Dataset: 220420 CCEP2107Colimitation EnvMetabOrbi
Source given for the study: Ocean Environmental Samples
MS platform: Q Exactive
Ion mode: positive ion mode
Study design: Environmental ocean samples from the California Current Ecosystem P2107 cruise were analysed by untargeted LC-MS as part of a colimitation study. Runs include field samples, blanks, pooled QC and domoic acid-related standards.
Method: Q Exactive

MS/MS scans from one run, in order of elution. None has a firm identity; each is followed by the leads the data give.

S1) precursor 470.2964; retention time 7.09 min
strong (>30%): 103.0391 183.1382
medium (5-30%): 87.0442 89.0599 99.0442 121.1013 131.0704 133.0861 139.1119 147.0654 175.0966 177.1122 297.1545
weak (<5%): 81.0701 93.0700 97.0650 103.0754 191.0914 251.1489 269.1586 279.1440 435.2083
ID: C21H44NO10+; most likely C21H40O10 as [M+NH4]+. No structure assigned.
Assigned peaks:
- 297.1545 = C12H25O8+
- 251.1489 = C11H23O6+
- 183.1382 = C11H19O2+
- 177.1122 = C8H17O4+
- 175.0966 = C8H15O4+
- 147.0654 = C6H11O4+
- 139.1119 = C9H15O+
- 133.0861 = C6H13O3+
- 131.0704 = C6H11O3+
- 121.1013 = C9H13+
- 103.0391 = C4H7O3+
- 99.0442 = C5H7O2+
- 89.0599 = C4H9O2+
- 87.0442 = C4H7O2+

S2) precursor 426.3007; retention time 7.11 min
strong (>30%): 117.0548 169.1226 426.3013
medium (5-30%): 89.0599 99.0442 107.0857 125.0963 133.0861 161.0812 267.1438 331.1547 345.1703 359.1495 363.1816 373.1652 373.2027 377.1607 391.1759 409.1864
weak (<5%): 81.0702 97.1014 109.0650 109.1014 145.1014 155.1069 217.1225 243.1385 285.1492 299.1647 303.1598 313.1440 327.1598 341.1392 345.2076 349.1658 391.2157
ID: By mass alone: 169.1226 C10H17O2+, 161.0812 C7H13O4+, 133.0861 C6H13O3+, 125.0963 C8H13O+, 117.0548 C5H9O3+, 107.0857 C8H11+, 99.0442 C5H7O2+, 89.0599 C4H9O2+. No confident formula. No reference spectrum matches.

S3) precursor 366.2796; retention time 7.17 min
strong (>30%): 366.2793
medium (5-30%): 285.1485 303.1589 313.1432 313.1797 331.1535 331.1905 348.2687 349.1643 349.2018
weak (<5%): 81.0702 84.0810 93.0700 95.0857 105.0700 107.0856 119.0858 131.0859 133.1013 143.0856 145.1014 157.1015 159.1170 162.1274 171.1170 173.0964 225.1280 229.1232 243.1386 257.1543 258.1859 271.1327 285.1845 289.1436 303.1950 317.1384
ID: Losses from the precursor: H2O to 348.2687. By mass alone: 171.1170 C13H15+, 159.1170 C12H15+, 157.1015 C12H13+, 145.1014 C11H13+, 143.0856 C11H11+, 133.1013 C10H13+, 131.0859 C10H11+, 119.0858 C9H11+, 107.0856 C8H11+, 105.0700 C8H9+, 95.0857 C7H11+, 93.0700 C7H9+, 84.0810 C5H10N+, 81.0702 C6H9+. Commonly read as 84.0810 (lysine or pipecolate immonium), though other structures fit. No confident formula. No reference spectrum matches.

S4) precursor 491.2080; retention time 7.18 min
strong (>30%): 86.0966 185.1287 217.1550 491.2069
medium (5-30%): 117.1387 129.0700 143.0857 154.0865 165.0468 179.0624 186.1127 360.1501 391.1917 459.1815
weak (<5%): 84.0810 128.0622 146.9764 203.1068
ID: Ion formula probably C23H37Cl2N2O5+.
Assigned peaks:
- 491.2069 = precursor
- 459.1815 = C22H33Cl2N2O4+
- 391.1917 = C19H33Cl2N2O2+
- 360.1501 = C18H28Cl2NO2+
- 217.1550 = C10H21N2O3+
- 203.1068 = C13H15O2+
- 186.1127 = C9H16NO3+
- 185.1287 = C9H17N2O2+
- 179.0624 = C11H12Cl+
- 165.0468 = C10H10Cl+
- 154.0865 = C8H12NO2+
- 143.0857 = C11H11+
- 129.0700 = C10H9+
- 117.1387 = C6H17N2+
- 86.0966 = C5H12N+
- 84.0810 = C5H10N+

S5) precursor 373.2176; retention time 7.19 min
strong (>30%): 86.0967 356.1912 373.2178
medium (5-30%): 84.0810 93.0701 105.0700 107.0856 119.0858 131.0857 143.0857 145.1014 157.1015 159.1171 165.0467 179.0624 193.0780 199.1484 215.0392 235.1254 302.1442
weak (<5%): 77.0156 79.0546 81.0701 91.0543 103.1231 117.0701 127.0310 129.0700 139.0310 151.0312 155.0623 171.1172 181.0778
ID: Losses from the precursor: NH3 to 356.1912. By mass alone: 159.1171 C12H15+, 157.1015 C12H13+, 145.1014 C11H13+, 143.0857 C11H11+, 131.0857 C10H11+, 119.0858 C9H11+, 107.0856 C8H11+, 105.0700 C8H9+, 93.0701 C7H9+, 86.0967 C5H12N+, 84.0810 C5H10N+. Commonly read as 86.0967 (leucine or isoleucine immonium), 84.0810 (lysine or pipecolate immonium), though other structures fit. No confident formula. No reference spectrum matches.

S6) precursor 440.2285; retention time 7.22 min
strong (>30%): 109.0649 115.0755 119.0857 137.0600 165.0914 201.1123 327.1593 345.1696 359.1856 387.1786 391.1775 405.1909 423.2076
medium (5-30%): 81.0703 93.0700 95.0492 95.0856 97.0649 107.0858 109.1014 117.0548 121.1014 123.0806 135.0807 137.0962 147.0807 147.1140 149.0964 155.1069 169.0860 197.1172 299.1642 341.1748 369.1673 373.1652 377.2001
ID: C22H34NO8+; most likely C22H30O8 as [M+NH4]+. No structure assigned.
Assigned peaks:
- 405.1909 = C22H29O7+
- 373.1652 = C21H25O6+
- 359.1856 = C21H27O5+
- 345.1696 = C20H25O5+
- 341.1748 = C21H25O4+
- 327.1593 = C20H23O4+
- 299.1642 = C19H23O3+
- 201.1123 = C10H17O4+
- 197.1172 = C11H17O3+
- 169.0860 = C9H13O3+
- 165.0914 = C10H13O2+
- 155.1069 = C9H15O2+
- 149.0964 = C10H13O+
- 147.0807 = C10H11O+
- 137.0962 = C9H13O+
- 137.0600 = C8H9O2+
- 135.0807 = C9H11O+
- 123.0806 = C8H11O+
- 121.1014 = C9H13+
- 119.0857 = C9H11+
- 117.0548 = C5H9O3+
- 115.0755 = C6H11O2+
- 109.1014 = C8H13+
- 109.0649 = C7H9O+
- 107.0858 = C8H11+
- 97.0649 = C6H9O+
- 95.0856 = C7H11+
- 95.0492 = C6H7O+
- 93.0700 = C7H9+
- 81.0703 = C6H9+

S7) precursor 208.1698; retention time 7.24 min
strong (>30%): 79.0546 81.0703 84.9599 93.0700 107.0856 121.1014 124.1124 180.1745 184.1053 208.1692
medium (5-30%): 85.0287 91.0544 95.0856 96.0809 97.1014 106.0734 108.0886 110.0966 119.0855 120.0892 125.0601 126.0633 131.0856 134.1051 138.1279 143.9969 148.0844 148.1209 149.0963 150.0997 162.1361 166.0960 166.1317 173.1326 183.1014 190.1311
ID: Composition C13H22NO+; not identified further. This scan alone may not settle the call.
Assigned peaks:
- 208.1692 = precursor
- 180.1745 = C12H22N+
- 173.1326 = C13H17+
- 149.0963 = C10H13O+
- 138.1279 = C9H16N+
- 131.0856 = C10H11+
- 124.1124 = C8H14N+
- 121.1014 = C9H13+
- 119.0855 = C9H11+
- 110.0966 = C7H12N+
- 107.0856 = C8H11+
- 97.1014 = C7H13+
- 96.0809 = C6H10N+
- 95.0856 = C7H11+
- 93.0700 = C7H9+
- 91.0544 = C7H7+
- 81.0703 = C6H9+
- 79.0546 = C6H7+
Candidates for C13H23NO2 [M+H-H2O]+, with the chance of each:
- 12-cyanododecanoic acid, N#CCCCCCCCCCCCC(=O)O, p=0.20
- other, p=0.80

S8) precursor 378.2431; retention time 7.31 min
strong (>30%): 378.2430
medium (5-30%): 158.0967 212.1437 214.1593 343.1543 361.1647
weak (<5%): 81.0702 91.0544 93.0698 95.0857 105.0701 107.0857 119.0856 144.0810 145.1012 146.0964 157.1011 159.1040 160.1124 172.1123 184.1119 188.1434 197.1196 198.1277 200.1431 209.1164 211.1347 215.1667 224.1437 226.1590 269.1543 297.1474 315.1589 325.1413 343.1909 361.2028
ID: Ion formula probably C25H32NO2+. This scan alone may not settle the call.
Assigned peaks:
- 378.2430 = precursor
- 269.1543 = C18H21O2+
- 226.1590 = C16H20N+
- 224.1437 = C16H18N+
- 215.1667 = C15H21N+•
- 214.1593 = C15H20N+
- 212.1437 = C15H18N+
- 200.1431 = C14H18N+
- 198.1277 = C14H16N+
- 197.1196 = C14H15N+•
- 188.1434 = C13H18N+
- 184.1119 = C13H14N+
- 172.1123 = C12H14N+
- 160.1124 = C11H14N+
- 159.1040 = C11H13N+•
- 158.0967 = C11H12N+
- 157.1011 = C12H13+
- 146.0964 = C10H12N+
- 145.1012 = C11H13+
- 144.0810 = C10H10N+
- 119.0856 = C9H11+
- 107.0857 = C8H11+
- 105.0701 = C8H9+
- 95.0857 = C7H11+
- 93.0698 = C7H9+
- 91.0544 = C7H7+
- 81.0702 = C6H9+

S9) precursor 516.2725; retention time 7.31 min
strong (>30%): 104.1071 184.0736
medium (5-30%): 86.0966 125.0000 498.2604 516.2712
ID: Tentatively the lipid LPC 17:5;O (C25H42NO8P, [M+H]+).
Assigned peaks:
- 516.2712 = precursor
- 184.0736 = C5H15NO4P+
- 125.0000 = C2H6O4P+
- 104.1071 = C5H14NO+
- 86.0966 = C5H12N+

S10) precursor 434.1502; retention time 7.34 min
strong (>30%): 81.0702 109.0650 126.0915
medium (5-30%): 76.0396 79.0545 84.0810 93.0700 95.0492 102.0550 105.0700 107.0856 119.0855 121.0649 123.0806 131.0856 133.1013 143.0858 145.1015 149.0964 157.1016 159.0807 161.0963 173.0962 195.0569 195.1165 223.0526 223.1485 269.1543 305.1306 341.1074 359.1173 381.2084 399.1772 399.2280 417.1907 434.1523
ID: Losses from the precursor: C2H5NO2 to 359.1173. By mass alone: 157.1016 C12H13+, 149.0964 C10H13O+, 145.1015 C11H13+, 143.0858 C11H11+, 133.1013 C10H13+, 131.0856 C10H11+, 126.0915 C7H12NO+, 123.0806 C8H11O+, 121.0649 C8H9O+, 119.0855 C9H11+, 109.0650 C7H9O+, 107.0856 C8H11+, 105.0700 C8H9+, 102.0550 C4H8NO2+, 95.0492 C6H7O+, 93.0700 C7H9+, 84.0810 C5H10N+, 81.0702 C6H9+, 79.0545 C6H7+, 76.0396 C2H6NO2+. No confident formula. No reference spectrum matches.

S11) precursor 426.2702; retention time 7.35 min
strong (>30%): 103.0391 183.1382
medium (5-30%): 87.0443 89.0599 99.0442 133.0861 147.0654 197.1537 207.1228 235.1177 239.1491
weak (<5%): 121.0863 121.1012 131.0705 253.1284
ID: C19H40NO9+; most likely C19H36O9 as [M+NH4]+. No structure assigned.
Assigned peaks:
- 253.1284 = C10H21O7+
- 239.1491 = C10H23O6+
- 235.1177 = C10H19O6+
- 207.1228 = C9H19O5+
- 197.1537 = C12H21O2+
- 183.1382 = C11H19O2+
- 147.0654 = C6H11O4+
- 133.0861 = C6H13O3+
- 131.0705 = C6H11O3+
- 103.0391 = C4H7O3+
- 99.0442 = C5H7O2+
- 89.0599 = C4H9O2+
- 87.0443 = C4H7O2+

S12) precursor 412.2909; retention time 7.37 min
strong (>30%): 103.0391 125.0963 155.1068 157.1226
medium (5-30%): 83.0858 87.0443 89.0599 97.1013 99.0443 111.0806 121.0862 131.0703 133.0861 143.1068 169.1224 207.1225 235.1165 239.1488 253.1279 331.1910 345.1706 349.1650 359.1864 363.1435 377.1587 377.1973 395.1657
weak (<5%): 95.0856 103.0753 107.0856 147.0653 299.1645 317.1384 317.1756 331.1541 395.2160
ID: C19H42NO8+; most likely C19H38O8 as [M+NH4]+. No structure assigned.
Assigned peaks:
- 253.1279 = C10H21O7+
- 239.1488 = C10H23O6+
- 207.1225 = C9H19O5+
- 169.1224 = C10H17O2+
- 157.1226 = C9H17O2+
- 155.1068 = C9H15O2+
- 147.0653 = C6H11O4+
- 143.1068 = C8H15O2+
- 133.0861 = C6H13O3+
- 131.0703 = C6H11O3+
- 125.0963 = C8H13O+
- 121.0862 = C5H13O3+
- 111.0806 = C7H11O+
- 107.0856 = C8H11+
- 103.0391 = C4H7O3+
- 99.0443 = C5H7O2+
- 97.1013 = C7H13+
- 95.0856 = C7H11+
- 89.0599 = C4H9O2+
- 87.0443 = C4H7O2+
- 83.0858 = C6H11+

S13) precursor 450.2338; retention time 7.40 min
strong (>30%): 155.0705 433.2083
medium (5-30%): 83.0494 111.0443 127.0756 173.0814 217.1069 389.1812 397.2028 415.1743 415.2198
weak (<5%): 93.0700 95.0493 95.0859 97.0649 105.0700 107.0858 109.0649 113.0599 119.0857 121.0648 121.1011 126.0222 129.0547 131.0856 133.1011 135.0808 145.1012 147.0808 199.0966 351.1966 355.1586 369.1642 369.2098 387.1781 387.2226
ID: [M+NH4]+ of C20H32O10; a weak lead is 1,4,7,14,17,20-hexaoxacyclohexacosane-8,13,21,26-tetrone, O=C1CCCCC(=O)OCCOCCOC(=O)CCCCC(=O)OCCOCCO1 or something close to it. Class: Carboxylic acids and derivatives.
Assigned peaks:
- 433.2083 = C20H33O10+
- 389.1812 = C18H29O9+
- 217.1069 = C10H17O5+
- 173.0814 = C8H13O4+
- 155.0705 = C8H11O3+
- 133.1011 = C10H13+
- 127.0756 = C7H11O2+
- 111.0443 = C6H7O2+
- 95.0493 = C6H7O+
- 83.0494 = C5H7O+
Candidates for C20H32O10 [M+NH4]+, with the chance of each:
- 1,4,7,14,17,20-hexaoxacyclohexacosane-8,13,21,26-tetrone, O=C1CCCCC(=O)OCCOCCOC(=O)CCCCC(=O)OCCOCCO1, p=0.33
- other, p=0.67

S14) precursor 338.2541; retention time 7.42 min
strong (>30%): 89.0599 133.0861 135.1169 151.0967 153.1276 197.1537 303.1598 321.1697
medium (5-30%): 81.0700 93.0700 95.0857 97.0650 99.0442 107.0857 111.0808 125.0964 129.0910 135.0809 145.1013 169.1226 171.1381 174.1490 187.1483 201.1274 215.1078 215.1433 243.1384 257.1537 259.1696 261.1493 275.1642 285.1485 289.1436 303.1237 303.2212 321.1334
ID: Ion formula probably C16H36NO6+.
Assigned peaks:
- 174.1490 = C9H20NO2+
- 171.1381 = C10H19O2+
- 169.1226 = C10H17O2+
- 153.1276 = C10H17O+
- 151.0967 = C6H15O4+
- 145.1013 = C11H13+
- 135.1169 = C10H15+
- 135.0809 = C9H11O+
- 133.0861 = C6H13O3+
- 129.0910 = C7H13O2+
- 125.0964 = C8H13O+
- 111.0808 = C7H11O+
- 107.0857 = C8H11+
- 99.0442 = C5H7O2+
- 97.0650 = C6H9O+
- 95.0857 = C7H11+
- 93.0700 = C7H9+
- 89.0599 = C4H9O2+
- 81.0700 = C6H9+

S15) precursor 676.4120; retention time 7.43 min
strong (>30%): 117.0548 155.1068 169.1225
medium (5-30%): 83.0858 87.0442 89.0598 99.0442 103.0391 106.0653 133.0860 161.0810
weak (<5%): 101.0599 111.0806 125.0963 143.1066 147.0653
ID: Ion formula probably C30H62NO15+.
Assigned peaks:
- 169.1225 = C10H17O2+
- 161.0810 = C7H13O4+
- 155.1068 = C9H15O2+
- 133.0860 = C6H13O3+
- 117.0548 = C5H9O3+
- 103.0391 = C4H7O3+
- 99.0442 = C5H7O2+
- 89.0598 = C4H9O2+
- 87.0442 = C4H7O2+
- 83.0858 = C6H11+
